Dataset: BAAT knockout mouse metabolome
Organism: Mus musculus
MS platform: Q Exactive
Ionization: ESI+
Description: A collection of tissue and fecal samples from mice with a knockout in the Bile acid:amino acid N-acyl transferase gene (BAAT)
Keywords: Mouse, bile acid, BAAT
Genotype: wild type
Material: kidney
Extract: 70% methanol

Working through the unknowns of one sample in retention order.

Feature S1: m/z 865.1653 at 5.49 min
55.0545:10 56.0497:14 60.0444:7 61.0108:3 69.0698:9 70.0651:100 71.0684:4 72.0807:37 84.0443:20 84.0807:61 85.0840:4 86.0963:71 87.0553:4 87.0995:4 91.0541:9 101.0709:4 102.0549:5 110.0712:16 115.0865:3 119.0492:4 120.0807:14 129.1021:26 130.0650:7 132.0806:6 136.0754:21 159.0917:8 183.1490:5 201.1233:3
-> Small ions: 136.0754 C8H10NO+, 129.1021 C6H13N2O+, 110.0712 C5H8N3+, 86.0963 C5H12N+, 84.0807 C5H10N+, 84.0443 C4H6NO+, 72.0807 C4H10N+, 70.0651 C4H8N+. Often a marker: 136.0754 (tyrosine immonium), 110.0712 (histidine immonium), 86.0963 (leucine or isoleucine immonium); isomers are possible. Formula: undetermined. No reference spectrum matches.

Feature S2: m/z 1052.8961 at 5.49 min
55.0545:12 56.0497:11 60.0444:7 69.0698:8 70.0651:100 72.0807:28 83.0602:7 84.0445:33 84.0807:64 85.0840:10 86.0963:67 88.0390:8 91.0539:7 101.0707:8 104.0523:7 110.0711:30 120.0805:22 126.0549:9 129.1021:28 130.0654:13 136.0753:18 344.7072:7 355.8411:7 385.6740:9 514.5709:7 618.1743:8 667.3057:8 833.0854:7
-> Small ions: 129.1021 C6H13N2O+, 120.0805 C8H10N+, 110.0711 C5H8N3+, 86.0963 C5H12N+, 84.0807 C5H10N+, 84.0445 C4H6NO+, 72.0807 C4H10N+, 70.0651 C4H8N+. Often a marker: 120.0805 (phenylalanine immonium), 110.0711 (histidine immonium), 86.0963 (leucine or isoleucine immonium); isomers are possible. Formula: undetermined. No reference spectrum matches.

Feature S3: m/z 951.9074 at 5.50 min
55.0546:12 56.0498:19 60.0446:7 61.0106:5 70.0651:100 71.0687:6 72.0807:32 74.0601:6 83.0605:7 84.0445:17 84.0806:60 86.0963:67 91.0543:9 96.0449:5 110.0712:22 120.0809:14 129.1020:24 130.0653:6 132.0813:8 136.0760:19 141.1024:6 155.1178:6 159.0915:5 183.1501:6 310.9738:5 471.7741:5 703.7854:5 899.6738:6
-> Small ions: 136.0760 C8H10NO+, 129.1020 C6H13N2O+, 110.0712 C5H8N3+, 86.0963 C5H12N+, 84.0806 C5H10N+, 72.0807 C4H10N+, 70.0651 C4H8N+, 56.0498 C3H6N+. Often a marker: 136.0760 (tyrosine immonium), 110.0712 (histidine immonium), 86.0963 (leucine or isoleucine immonium); isomers are possible. Formula: undetermined. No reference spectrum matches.

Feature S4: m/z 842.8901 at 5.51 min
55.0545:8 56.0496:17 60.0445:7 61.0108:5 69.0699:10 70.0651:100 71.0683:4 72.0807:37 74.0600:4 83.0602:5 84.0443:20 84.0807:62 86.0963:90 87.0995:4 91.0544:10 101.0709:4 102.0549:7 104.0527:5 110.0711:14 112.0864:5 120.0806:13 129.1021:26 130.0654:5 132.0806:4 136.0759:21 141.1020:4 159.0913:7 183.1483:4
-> Small ions: 136.0759 C8H10NO+, 129.1021 C6H13N2O+, 86.0963 C5H12N+, 84.0807 C5H10N+, 84.0443 C4H6NO+, 72.0807 C4H10N+, 70.0651 C4H8N+, 56.0496 C3H6N+. Often a marker: 136.0759 (tyrosine immonium), 86.0963 (leucine or isoleucine immonium), 84.0807 (lysine or pipecolate immonium); isomers are possible. Formula: undetermined. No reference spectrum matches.

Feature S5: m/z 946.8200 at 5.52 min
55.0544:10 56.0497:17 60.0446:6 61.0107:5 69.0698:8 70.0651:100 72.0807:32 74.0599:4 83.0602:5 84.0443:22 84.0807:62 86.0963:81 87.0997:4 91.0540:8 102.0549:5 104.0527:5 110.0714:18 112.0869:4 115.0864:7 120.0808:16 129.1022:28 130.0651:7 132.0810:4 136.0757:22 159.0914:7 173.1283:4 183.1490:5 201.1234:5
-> Small ions: 136.0757 C8H10NO+, 129.1022 C6H13N2O+, 110.0714 C5H8N3+, 86.0963 C5H12N+, 84.0807 C5H10N+, 84.0443 C4H6NO+, 72.0807 C4H10N+, 70.0651 C4H8N+. Often a marker: 136.0757 (tyrosine immonium), 110.0714 (histidine immonium), 86.0963 (leucine or isoleucine immonium); isomers are possible. Formula: undetermined. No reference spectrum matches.

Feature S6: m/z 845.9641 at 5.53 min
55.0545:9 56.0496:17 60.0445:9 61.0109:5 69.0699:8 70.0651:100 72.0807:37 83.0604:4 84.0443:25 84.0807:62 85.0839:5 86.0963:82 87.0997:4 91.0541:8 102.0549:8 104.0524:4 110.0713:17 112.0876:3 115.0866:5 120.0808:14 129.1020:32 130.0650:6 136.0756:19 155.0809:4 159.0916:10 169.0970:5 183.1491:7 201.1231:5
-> Small ions: 136.0756 C8H10NO+, 129.1020 C6H13N2O+, 110.0713 C5H8N3+, 86.0963 C5H12N+, 84.0807 C5H10N+, 84.0443 C4H6NO+, 72.0807 C4H10N+, 70.0651 C4H8N+. Often a marker: 136.0756 (tyrosine immonium), 110.0713 (histidine immonium), 86.0963 (leucine or isoleucine immonium); isomers are possible. Formula: undetermined. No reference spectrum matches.

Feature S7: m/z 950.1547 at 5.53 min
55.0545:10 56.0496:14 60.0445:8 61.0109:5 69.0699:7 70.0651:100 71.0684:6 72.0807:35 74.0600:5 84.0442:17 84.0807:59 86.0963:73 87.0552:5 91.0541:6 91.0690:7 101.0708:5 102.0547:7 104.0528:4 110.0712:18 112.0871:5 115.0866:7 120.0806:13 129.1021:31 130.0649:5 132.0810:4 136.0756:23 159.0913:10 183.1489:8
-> Small ions: 136.0756 C8H10NO+, 129.1021 C6H13N2O+, 110.0712 C5H8N3+, 86.0963 C5H12N+, 84.0807 C5H10N+, 84.0442 C4H6NO+, 72.0807 C4H10N+, 70.0651 C4H8N+. Often a marker: 136.0756 (tyrosine immonium), 110.0712 (histidine immonium), 86.0963 (leucine or isoleucine immonium); isomers are possible. Formula: undetermined. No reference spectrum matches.

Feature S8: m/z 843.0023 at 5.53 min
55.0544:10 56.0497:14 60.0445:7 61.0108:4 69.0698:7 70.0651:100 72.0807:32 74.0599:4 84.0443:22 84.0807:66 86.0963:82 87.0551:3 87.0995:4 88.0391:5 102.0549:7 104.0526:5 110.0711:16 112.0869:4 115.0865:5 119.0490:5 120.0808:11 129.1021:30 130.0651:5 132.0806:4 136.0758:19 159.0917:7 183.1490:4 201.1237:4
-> Small ions: 136.0758 C8H10NO+, 129.1021 C6H13N2O+, 110.0711 C5H8N3+, 86.0963 C5H12N+, 84.0807 C5H10N+, 84.0443 C4H6NO+, 72.0807 C4H10N+, 70.0651 C4H8N+. Often a marker: 136.0758 (tyrosine immonium), 110.0711 (histidine immonium), 86.0963 (leucine or isoleucine immonium); isomers are possible. Formula: undetermined. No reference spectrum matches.

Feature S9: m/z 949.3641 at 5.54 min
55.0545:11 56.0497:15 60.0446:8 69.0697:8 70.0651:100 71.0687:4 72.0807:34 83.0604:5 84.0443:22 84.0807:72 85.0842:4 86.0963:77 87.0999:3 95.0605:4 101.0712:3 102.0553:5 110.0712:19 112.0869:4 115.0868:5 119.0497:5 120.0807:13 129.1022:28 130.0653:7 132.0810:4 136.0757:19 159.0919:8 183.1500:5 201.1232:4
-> Small ions: 136.0757 C8H10NO+, 129.1022 C6H13N2O+, 110.0712 C5H8N3+, 86.0963 C5H12N+, 84.0807 C5H10N+, 84.0443 C4H6NO+, 72.0807 C4H10N+, 70.0651 C4H8N+. Often a marker: 136.0757 (tyrosine immonium), 110.0712 (histidine immonium), 86.0963 (leucine or isoleucine immonium); isomers are possible. Formula: undetermined. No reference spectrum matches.

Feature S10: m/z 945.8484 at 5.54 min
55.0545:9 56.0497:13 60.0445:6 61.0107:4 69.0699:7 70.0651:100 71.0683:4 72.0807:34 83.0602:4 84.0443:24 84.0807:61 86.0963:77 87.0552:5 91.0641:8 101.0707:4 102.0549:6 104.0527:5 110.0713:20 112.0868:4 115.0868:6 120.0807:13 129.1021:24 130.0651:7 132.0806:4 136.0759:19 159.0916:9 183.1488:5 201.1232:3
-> Small ions: 136.0759 C8H10NO+, 129.1021 C6H13N2O+, 110.0713 C5H8N3+, 86.0963 C5H12N+, 84.0807 C5H10N+, 84.0443 C4H6NO+, 72.0807 C4H10N+, 70.0651 C4H8N+. Often a marker: 136.0759 (tyrosine immonium), 110.0713 (histidine immonium), 86.0963 (leucine or isoleucine immonium); isomers are possible. Formula: undetermined. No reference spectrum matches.

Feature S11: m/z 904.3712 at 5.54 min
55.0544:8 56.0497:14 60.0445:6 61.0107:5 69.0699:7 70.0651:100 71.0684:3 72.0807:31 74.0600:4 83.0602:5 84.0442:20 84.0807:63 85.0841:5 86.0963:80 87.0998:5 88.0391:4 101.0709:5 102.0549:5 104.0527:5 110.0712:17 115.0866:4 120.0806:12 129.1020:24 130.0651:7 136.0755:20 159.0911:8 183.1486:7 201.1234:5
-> Small ions: 136.0755 C8H10NO+, 129.1020 C6H13N2O+, 110.0712 C5H8N3+, 86.0963 C5H12N+, 84.0807 C5H10N+, 84.0442 C4H6NO+, 72.0807 C4H10N+, 70.0651 C4H8N+. Often a marker: 136.0755 (tyrosine immonium), 110.0712 (histidine immonium), 86.0963 (leucine or isoleucine immonium); isomers are possible. Formula: undetermined. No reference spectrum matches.

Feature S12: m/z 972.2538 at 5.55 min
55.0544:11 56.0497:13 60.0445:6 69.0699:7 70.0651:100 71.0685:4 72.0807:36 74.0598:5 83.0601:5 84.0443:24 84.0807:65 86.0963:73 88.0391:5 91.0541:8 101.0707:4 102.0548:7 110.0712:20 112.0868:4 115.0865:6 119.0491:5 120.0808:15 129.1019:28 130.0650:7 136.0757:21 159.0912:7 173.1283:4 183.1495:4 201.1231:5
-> Small ions: 136.0757 C8H10NO+, 129.1019 C6H13N2O+, 110.0712 C5H8N3+, 86.0963 C5H12N+, 84.0807 C5H10N+, 84.0443 C4H6NO+, 72.0807 C4H10N+, 70.0651 C4H8N+. Often a marker: 136.0757 (tyrosine immonium), 110.0712 (histidine immonium), 86.0963 (leucine or isoleucine immonium); isomers are possible. Formula: undetermined. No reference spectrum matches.

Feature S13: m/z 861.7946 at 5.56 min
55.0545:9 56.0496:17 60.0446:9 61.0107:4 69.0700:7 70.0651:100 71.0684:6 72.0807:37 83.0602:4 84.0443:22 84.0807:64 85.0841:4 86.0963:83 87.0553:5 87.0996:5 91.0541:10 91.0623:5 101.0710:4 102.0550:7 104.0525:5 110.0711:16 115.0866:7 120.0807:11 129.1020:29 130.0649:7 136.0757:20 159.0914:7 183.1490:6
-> Small ions: 136.0757 C8H10NO+, 129.1020 C6H13N2O+, 86.0963 C5H12N+, 84.0807 C5H10N+, 84.0443 C4H6NO+, 72.0807 C4H10N+, 70.0651 C4H8N+, 56.0496 C3H6N+. Often a marker: 136.0757 (tyrosine immonium), 86.0963 (leucine or isoleucine immonium), 84.0807 (lysine or pipecolate immonium); isomers are possible. Formula: undetermined. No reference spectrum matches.

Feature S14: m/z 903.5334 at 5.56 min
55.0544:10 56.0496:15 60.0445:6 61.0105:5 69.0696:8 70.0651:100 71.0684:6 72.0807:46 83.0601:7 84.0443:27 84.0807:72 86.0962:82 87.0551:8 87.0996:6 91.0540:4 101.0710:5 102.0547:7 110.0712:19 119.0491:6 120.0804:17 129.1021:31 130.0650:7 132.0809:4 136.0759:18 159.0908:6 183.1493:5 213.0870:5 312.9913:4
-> Small ions: 136.0759 C8H10NO+, 129.1021 C6H13N2O+, 110.0712 C5H8N3+, 86.0962 C5H12N+, 84.0807 C5H10N+, 84.0443 C4H6NO+, 72.0807 C4H10N+, 70.0651 C4H8N+. Often a marker: 136.0759 (tyrosine immonium), 110.0712 (histidine immonium), 86.0962 (leucine or isoleucine immonium); isomers are possible. Formula: undetermined. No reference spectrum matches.

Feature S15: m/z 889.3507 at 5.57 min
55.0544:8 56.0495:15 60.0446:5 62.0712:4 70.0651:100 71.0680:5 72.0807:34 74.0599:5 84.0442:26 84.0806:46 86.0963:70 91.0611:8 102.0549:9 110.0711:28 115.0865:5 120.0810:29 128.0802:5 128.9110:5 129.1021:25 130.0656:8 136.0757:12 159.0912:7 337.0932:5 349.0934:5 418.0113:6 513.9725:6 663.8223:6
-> Small ions: 129.1021 C6H13N2O+, 120.0810 C8H10N+, 110.0711 C5H8N3+, 86.0963 C5H12N+, 84.0806 C5H10N+, 84.0442 C4H6NO+, 72.0807 C4H10N+, 70.0651 C4H8N+. Often a marker: 120.0810 (phenylalanine immonium), 110.0711 (histidine immonium), 86.0963 (leucine or isoleucine immonium); isomers are possible. Formula: undetermined. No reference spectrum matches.

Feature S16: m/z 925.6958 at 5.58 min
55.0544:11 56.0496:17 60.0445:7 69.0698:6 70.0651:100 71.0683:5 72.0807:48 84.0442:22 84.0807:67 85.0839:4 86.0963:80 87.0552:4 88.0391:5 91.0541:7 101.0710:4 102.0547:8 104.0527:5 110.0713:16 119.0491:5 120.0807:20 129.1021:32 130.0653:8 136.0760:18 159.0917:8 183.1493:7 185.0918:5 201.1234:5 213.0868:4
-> Small ions: 136.0760 C8H10NO+, 129.1021 C6H13N2O+, 120.0807 C8H10N+, 86.0963 C5H12N+, 84.0807 C5H10N+, 84.0442 C4H6NO+, 72.0807 C4H10N+, 70.0651 C4H8N+. Often a marker: 136.0760 (tyrosine immonium), 120.0807 (phenylalanine immonium), 86.0963 (leucine or isoleucine immonium); isomers are possible. Formula: undetermined. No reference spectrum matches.

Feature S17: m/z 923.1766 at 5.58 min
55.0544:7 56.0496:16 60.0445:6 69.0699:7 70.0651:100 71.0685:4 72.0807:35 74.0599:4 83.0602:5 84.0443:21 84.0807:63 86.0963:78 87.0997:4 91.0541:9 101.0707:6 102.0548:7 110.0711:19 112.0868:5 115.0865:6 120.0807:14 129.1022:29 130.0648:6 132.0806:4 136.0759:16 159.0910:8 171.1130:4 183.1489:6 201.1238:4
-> Small ions: 129.1022 C6H13N2O+, 110.0711 C5H8N3+, 86.0963 C5H12N+, 84.0807 C5H10N+, 84.0443 C4H6NO+, 72.0807 C4H10N+, 70.0651 C4H8N+, 56.0496 C3H6N+. Often a marker: 110.0711 (histidine immonium), 86.0963 (leucine or isoleucine immonium), 84.0807 (lysine or pipecolate immonium); isomers are possible. Formula: undetermined. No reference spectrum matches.

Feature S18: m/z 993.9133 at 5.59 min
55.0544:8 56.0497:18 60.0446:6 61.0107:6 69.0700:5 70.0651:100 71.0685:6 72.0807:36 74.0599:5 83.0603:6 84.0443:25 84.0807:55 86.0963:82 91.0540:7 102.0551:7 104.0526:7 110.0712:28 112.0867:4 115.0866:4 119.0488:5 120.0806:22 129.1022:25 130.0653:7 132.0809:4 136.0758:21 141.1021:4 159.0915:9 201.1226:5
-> Small ions: 129.1022 C6H13N2O+, 120.0806 C8H10N+, 110.0712 C5H8N3+, 86.0963 C5H12N+, 84.0807 C5H10N+, 84.0443 C4H6NO+, 72.0807 C4H10N+, 70.0651 C4H8N+. Often a marker: 120.0806 (phenylalanine immonium), 110.0712 (histidine immonium), 86.0963 (leucine or isoleucine immonium); isomers are possible. Formula: undetermined. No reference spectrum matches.

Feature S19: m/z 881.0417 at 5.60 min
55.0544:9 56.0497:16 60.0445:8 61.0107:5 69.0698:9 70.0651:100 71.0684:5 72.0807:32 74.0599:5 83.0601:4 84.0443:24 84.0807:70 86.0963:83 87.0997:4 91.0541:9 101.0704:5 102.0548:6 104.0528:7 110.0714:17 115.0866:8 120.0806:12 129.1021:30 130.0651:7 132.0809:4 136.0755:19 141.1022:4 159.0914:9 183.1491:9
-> Small ions: 136.0755 C8H10NO+, 129.1021 C6H13N2O+, 110.0714 C5H8N3+, 86.0963 C5H12N+, 84.0807 C5H10N+, 84.0443 C4H6NO+, 72.0807 C4H10N+, 70.0651 C4H8N+. Often a marker: 136.0755 (tyrosine immonium), 110.0714 (histidine immonium), 86.0963 (leucine or isoleucine immonium); isomers are possible. Formula: undetermined. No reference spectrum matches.
